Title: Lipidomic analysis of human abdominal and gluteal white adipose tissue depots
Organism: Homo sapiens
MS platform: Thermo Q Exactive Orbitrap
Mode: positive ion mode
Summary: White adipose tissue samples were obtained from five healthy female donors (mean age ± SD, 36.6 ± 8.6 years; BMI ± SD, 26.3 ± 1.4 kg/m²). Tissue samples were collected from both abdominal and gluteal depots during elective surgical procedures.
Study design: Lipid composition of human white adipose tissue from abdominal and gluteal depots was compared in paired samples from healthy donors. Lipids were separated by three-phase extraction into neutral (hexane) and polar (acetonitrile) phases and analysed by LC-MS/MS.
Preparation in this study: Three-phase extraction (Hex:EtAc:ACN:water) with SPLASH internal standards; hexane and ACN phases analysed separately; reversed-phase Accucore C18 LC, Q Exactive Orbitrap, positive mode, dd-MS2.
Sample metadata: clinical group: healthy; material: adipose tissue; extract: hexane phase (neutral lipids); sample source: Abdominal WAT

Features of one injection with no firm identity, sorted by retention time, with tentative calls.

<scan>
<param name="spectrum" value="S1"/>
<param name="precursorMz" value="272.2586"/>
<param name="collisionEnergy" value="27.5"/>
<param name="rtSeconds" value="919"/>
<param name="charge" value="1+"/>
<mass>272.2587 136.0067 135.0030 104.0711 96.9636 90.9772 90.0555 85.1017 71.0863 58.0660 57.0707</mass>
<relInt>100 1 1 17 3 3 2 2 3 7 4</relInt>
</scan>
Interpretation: Likely 2-(Dodecyldimethylammonio)acetate, CCCCCCCCCCCC[N+](C)(C)CC(=O)[O-] or a close isomer (C16H33NO2, [M+H]+). Confidence 0.70.
Structure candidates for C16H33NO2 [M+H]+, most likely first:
  2-(Dodecyldimethylammonio)acetate, CCCCCCCCCCCC[N+](C)(C)CC(=O)[O-] (0.70)
  none of these (0.30)
Annotated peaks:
  57.0707 C4H9+
  58.0660 C3H8N+
  71.0863 C5H11+
  85.1017 C6H13+
  90.0555 C3H8NO2+
  104.0711 C4H10NO2+
  272.2587 precursor

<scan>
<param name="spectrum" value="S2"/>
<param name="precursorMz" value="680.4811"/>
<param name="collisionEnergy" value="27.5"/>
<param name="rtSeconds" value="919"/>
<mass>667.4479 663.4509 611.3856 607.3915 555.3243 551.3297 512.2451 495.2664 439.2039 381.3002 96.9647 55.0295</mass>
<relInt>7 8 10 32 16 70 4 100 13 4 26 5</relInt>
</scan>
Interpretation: Tentatively Tris(2,4-di-tert-butylphenyl)phosphate, CC(C)(C)c1ccc(OP(=O)(Oc2ccc(C(C)(C)C)cc2C(C)(C)C)Oc2ccc(C(C)(C)C)cc2C(C)(C)C)c(C(C)(C)C)c1 or a related isomer (C42H63O4P, [M+NH4]+). Confidence 0.62.
Structure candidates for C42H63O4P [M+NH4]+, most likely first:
  Tris(2,4-di-tert-butylphenyl)phosphate, CC(C)(C)c1ccc(OP(=O)(Oc2ccc(C(C)(C)C)cc2C(C)(C)C)Oc2ccc(C(C)(C)C)cc2C(C)(C)C)c(C(C)(C)C)c1 (0.31)
  none of these (0.69)
Annotated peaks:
  439.2039 C26H32O4P+
  495.2664 C30H40O4P+
  551.3297 C34H48O4P+

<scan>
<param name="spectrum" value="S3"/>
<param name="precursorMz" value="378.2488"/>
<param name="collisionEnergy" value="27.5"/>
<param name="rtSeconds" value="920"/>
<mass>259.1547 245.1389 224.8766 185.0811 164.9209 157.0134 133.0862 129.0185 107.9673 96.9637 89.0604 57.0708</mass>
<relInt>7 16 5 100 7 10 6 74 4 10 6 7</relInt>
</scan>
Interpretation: [M+NH4]+ of C18H32O7, probably Tributyl citrate, CCCCOC(=O)CC(O)(CC(=O)OCCCC)C(=O)OCCCC. Confidence 0.72.
Structure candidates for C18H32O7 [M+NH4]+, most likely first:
  Tributyl citrate, CCCCOC(=O)CC(O)(CC(=O)OCCCC)C(=O)OCCCC (0.72)
  tris(2-methylpropyl) 2-hydroxypropane-1,2,3-tricarboxylate, CC(C)COC(=O)CC(O)(CC(=O)OCC(C)C)C(=O)OCC(C)C (0.05)
  dibutyl 2-(1-butylperoxyethenyl)-2-hydroxybutanedioate, C=C(OOCCCC)C(O)(CC(=O)OCCCC)C(=O)OCCCC (0.03)
  none of these (0.20)
Annotated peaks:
  57.0708 C4H9+ from *CCCC
  89.0604 C4H9O2+
  129.0185 C5H5O4+
  133.0862 C6H13O3+
  157.0134 C6H5O5+
  185.0811 C9H13O4+
  245.1389 C12H21O5+ from *C(O)(CC(=O)OCCCC)C(=O)OCCCC
  259.1547 C13H23O5+

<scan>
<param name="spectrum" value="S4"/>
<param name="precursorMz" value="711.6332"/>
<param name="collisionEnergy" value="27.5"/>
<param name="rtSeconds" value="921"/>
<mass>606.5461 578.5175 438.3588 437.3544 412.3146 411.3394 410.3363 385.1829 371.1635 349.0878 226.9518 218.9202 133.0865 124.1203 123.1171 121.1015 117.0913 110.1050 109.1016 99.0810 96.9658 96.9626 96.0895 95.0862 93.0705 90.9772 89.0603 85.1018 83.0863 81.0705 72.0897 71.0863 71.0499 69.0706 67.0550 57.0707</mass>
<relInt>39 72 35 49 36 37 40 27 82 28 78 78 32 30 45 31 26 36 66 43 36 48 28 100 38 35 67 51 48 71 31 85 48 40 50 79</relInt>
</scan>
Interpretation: Fragments with one fitting formula: 133.0865 C6H13O3+, 117.0913 C6H13O2+, 109.1016 C8H13+, 99.0810 C6H11O+, 95.0862 C7H11+, 93.0705 C7H9+, 89.0603 C4H9O2+, 85.1018 C6H13+, 83.0863 C6H11+, 81.0705 C6H9+, 71.0863 C5H11+, 71.0499 C4H7O+, 69.0706 C5H9+, 67.0550 C5H7+, 57.0707 C4H9+. Possible markers: 133.0865 (polyethylene glycol unit), 89.0603 (polyethylene glycol unit).

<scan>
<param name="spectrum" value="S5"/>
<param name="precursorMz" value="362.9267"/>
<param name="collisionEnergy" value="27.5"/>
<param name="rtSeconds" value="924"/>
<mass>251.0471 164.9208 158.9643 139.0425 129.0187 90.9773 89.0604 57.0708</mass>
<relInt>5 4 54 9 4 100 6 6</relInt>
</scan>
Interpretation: Reads as salt cluster ion (C5H5O10Na6+). Confidence 0.94.

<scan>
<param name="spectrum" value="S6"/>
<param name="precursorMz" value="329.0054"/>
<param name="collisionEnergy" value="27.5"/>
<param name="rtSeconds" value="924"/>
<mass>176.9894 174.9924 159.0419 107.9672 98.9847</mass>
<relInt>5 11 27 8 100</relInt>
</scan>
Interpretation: Tentative composition C9H19Cl3O4P+. What was isolated is the M+2 isotope of that ion. Confidence 0.86.

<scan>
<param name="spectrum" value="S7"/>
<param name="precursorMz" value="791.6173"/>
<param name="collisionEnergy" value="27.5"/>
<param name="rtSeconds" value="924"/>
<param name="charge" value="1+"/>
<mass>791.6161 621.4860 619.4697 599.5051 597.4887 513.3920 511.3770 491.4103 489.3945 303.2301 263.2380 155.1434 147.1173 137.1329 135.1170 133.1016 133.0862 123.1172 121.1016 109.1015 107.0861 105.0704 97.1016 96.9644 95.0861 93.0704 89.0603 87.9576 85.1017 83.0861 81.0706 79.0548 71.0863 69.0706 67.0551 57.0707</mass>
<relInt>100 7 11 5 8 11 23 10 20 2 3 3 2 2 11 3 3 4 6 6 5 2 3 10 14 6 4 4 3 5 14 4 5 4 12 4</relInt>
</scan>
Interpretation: Tentative composition C49H84NaO6+.
Annotated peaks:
  57.0707 C4H9+
  67.0551 C5H7+
  69.0706 C5H9+
  71.0863 C5H11+
  79.0548 C6H7+
  81.0706 C6H9+
  83.0861 C6H11+
  85.1017 C6H13+
  93.0704 C7H9+
  95.0861 C7H11+
  97.1016 C7H13+
  105.0704 C8H9+
  107.0861 C8H11+
  109.1015 C8H13+
  133.1016 C10H13+
  137.1329 C10H17+
  147.1173 C11H15+
  155.1434 C10H19O+
  263.2380 C18H31O+
  303.2301 C18H32NaO2+
  511.3770 C31H52NaO4+
  513.3920 C31H54NaO4+
  621.4860 C39H66NaO4+
  791.6161 precursor

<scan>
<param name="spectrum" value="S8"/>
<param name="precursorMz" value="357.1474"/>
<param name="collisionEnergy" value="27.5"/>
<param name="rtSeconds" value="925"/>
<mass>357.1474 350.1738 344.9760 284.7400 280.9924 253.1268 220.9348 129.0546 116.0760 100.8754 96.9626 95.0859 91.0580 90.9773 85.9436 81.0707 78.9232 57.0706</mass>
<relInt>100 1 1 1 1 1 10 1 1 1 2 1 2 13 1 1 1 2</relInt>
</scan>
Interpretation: Fragments with one fitting formula: 95.0859 C7H11+, 81.0707 C6H9+, 57.0706 C4H9+.

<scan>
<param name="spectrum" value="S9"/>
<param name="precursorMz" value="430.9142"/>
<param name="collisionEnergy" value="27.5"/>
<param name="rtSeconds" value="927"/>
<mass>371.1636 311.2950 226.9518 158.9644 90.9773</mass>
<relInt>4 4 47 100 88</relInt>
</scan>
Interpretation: Reads as salt cluster ion (C6H6O12Na7+). Confidence 0.84.

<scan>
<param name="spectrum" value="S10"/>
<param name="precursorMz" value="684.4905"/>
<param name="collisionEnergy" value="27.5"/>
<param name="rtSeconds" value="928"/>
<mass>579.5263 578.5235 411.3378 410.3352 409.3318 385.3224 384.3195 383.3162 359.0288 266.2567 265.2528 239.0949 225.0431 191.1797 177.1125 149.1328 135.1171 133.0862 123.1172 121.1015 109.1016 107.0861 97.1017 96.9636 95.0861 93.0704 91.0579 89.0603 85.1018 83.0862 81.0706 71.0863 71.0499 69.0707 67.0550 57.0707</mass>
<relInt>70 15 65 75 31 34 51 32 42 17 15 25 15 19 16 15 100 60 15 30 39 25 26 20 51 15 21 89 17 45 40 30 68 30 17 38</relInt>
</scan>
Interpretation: Tentative composition C34H70NO12+. The call may need more than this one scan. Confidence 0.71. The spectrum may be mixed.
Annotated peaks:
  57.0707 C4H9+
  67.0550 C5H7+
  69.0707 C5H9+
  71.0499 C4H7O+
  71.0863 C5H11+
  81.0706 C6H9+
  83.0862 C6H11+
  85.1018 C6H13+
  89.0603 C4H9O2+
  93.0704 C7H9+
  95.0861 C7H11+
  97.1017 C7H13+
  107.0861 C8H11+
  109.1016 C8H13+
  133.0862 C6H13O3+
  149.1328 C11H17+
  177.1125 C8H17O4+
  191.1797 C14H23+
  239.0949 C15H13NO2+•

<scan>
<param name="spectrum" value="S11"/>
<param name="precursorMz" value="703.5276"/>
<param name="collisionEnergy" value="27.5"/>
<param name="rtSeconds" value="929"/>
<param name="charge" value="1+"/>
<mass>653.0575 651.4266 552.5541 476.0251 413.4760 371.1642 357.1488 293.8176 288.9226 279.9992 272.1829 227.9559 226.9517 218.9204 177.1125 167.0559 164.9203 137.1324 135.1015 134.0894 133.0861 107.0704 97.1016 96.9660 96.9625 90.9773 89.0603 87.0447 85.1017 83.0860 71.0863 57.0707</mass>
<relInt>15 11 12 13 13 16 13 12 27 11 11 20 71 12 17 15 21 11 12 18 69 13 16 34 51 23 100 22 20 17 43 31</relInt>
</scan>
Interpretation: Tentative composition C41H76KO6+.
Annotated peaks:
  57.0707 C4H9+
  71.0863 C5H11+
  83.0860 C6H11+
  85.1017 C6H13+
  87.0447 C4H7O2+
  97.1016 C7H13+
  107.0704 C4H11O3+
  135.1015 C6H15O3+
  137.1324 C10H17+
  167.0559 C5H11O6+
  357.1488 C19H26KO4+
  371.1642 C20H28KO4+

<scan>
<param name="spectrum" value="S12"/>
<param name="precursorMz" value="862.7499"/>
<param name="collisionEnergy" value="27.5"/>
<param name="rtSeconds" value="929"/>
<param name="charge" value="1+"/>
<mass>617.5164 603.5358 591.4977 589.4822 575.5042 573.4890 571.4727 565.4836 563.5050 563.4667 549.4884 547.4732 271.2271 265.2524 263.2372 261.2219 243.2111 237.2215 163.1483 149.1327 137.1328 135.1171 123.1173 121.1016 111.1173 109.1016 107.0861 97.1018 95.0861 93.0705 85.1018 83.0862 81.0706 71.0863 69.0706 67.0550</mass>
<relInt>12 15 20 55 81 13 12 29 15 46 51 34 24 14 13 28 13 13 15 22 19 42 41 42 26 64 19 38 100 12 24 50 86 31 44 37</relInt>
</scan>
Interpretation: Tentative composition C53H100NO7+.
Annotated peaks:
  67.0550 C5H7+
  69.0706 C5H9+
  71.0863 C5H11+
  81.0706 C6H9+
  83.0862 C6H11+
  85.1018 C6H13+
  93.0705 C7H9+
  95.0861 C7H11+
  97.1018 C7H13+
  107.0861 C8H11+
  109.1016 C8H13+
  111.1173 C8H15+
  137.1328 C10H17+
  149.1327 C11H17+
  163.1483 C12H19+
  237.2215 C16H29O+
  243.2111 C18H27+
  261.2219 C18H29O+
  271.2271 C16H31O3+
  547.4732 C35H63O4+
  549.4884 C35H65O4+
  563.5050 C36H67O4+
  565.4836 C35H65O5+
  573.4890 C37H65O4+
  575.5042 C37H67O4+
  603.5358 C39H71O4+
  617.5164 C39H69O5+

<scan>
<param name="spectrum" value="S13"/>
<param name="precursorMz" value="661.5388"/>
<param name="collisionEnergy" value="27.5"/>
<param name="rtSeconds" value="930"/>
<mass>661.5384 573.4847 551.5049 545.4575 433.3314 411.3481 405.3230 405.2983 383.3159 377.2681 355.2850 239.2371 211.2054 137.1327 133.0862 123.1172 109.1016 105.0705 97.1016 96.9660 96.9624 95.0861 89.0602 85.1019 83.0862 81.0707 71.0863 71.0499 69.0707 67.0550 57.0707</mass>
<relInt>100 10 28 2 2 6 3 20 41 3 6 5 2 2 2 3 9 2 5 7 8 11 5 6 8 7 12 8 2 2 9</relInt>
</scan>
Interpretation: Likely formula C39H74O6 ([M+Na]+, ion C39H74NaO6+). Confidence 0.98.
Annotated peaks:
  57.0707 C4H9+
  67.0550 C5H7+
  69.0707 C5H9+
  71.0499 C4H7O+
  71.0863 C5H11+
  81.0707 C6H9+
  83.0862 C6H11+
  85.1019 C6H13+
  95.0861 C7H11+
  97.1016 C7H13+
  105.0705 C8H9+
  109.1016 C8H13+
  137.1327 C10H17+
  239.2371 C16H31O+
  355.2850 C21H39O4+
  377.2681 C21H38NaO4+
  383.3159 C21H44NaO4+
  405.2983 C23H42NaO4+
  405.3230 C22H45O6+
  411.3481 C25H47O4+
  433.3314 C25H46NaO4+
  545.4575 C33H62NaO4+
  661.5384 precursor

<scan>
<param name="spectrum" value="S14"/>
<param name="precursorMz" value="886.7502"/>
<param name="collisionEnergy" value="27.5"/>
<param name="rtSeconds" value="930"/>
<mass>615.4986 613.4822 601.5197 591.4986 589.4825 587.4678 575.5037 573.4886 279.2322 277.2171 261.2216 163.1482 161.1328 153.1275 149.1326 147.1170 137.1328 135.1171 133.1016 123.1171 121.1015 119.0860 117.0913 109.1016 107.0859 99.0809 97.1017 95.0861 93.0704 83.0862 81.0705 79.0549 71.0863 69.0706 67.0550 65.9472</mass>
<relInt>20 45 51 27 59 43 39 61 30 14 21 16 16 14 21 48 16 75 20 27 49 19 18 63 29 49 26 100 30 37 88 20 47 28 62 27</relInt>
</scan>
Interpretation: Tentative composition C55H100NO7+.
Annotated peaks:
  67.0550 C5H7+
  69.0706 C5H9+
  71.0863 C5H11+
  79.0549 C6H7+
  81.0705 C6H9+
  83.0862 C6H11+
  93.0704 C7H9+
  95.0861 C7H11+
  97.1017 C7H13+
  99.0809 C6H11O+
  107.0859 C8H11+
  109.1016 C8H13+
  117.0913 C6H13O2+
  119.0860 C9H11+
  133.1016 C10H13+
  137.1328 C10H17+
  147.1170 C11H15+
  149.1326 C11H17+
  153.1275 C10H17O+
  161.1328 C12H17+
  163.1482 C12H19+
  261.2216 C18H29O+
  277.2171 C18H29O2+
  279.2322 C18H31O2+
  573.4886 C37H65O4+
  587.4678 C37H63O5+
  601.5197 C39H69O4+

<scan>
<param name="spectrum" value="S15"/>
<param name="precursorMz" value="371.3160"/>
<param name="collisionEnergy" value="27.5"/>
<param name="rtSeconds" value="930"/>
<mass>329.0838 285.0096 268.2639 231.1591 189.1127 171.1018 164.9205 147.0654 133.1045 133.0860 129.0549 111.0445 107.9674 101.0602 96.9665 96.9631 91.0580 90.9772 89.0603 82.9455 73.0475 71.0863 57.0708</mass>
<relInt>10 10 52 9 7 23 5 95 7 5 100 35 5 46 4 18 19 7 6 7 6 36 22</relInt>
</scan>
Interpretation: Tentatively Di(2-ethylhexyl) adipate, CCCCC(CC)COC(=O)CCCCC(=O)OCC(CC)CCCC (C22H42O4, [M+H]+). Likely class: Fatty Acyls. Confidence 0.68.
Structure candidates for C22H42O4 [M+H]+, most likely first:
  Di(2-ethylhexyl) adipate, CCCCC(CC)COC(=O)CCCCC(=O)OCC(CC)CCCC (0.68)
  Dioctyl adipate, CCCCCCCCOC(=O)CCCCC(=O)OCCCCCCCC (0.08)
  none of these (0.24)
Annotated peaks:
  57.0708 C4H9+
  71.0863 C5H11+
  101.0602 C5H9O2+
  111.0445 C6H7O2+
  129.0549 C6H9O3+
  147.0654 C6H11O4+
  171.1018 C9H15O3+
  189.1127 C9H17O4+

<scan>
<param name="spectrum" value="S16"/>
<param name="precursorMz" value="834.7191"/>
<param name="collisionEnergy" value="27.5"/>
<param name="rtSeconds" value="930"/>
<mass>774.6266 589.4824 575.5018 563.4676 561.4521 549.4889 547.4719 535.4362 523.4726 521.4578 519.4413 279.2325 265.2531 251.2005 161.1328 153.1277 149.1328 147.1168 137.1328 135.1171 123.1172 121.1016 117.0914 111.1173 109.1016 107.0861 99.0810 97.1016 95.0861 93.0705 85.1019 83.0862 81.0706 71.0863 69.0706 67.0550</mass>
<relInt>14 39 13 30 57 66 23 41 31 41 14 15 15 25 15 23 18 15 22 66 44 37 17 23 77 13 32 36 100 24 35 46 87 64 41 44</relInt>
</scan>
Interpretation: Tentative composition C51H96NO7+.
Annotated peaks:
  67.0550 C5H7+
  69.0706 C5H9+
  71.0863 C5H11+
  81.0706 C6H9+
  83.0862 C6H11+
  85.1019 C6H13+
  93.0705 C7H9+
  95.0861 C7H11+
  97.1016 C7H13+
  99.0810 C6H11O+
  107.0861 C8H11+
  109.1016 C8H13+
  111.1173 C8H15+
  117.0914 C6H13O2+
  137.1328 C10H17+
  147.1168 C11H15+
  149.1328 C11H17+
  153.1277 C10H17O+
  161.1328 C12H17+
  265.2531 C18H33O+
  279.2325 C18H31O2+
  519.4413 C33H59O4+
  521.4578 C33H61O4+
  523.4726 C33H63O4+
  535.4362 C33H59O5+
  549.4889 C35H65O4+
  561.4521 C35H61O5+
  563.4676 C35H63O5+
